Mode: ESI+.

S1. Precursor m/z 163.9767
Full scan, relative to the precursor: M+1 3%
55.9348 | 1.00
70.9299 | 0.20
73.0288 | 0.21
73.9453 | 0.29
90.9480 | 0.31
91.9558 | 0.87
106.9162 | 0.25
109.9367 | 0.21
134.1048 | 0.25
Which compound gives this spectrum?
Reads as inorganic or metal-containing ion. Eluted at 12.7 min. CE 35.

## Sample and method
Source: Vibrio cholerae
Instrument: Thermo Fusion Orbitrap
Sample metadata: material: bacterial cells; strain: N16961 background; method: rp pos; factor: mutanat; sample source: Bacterial origin
Title: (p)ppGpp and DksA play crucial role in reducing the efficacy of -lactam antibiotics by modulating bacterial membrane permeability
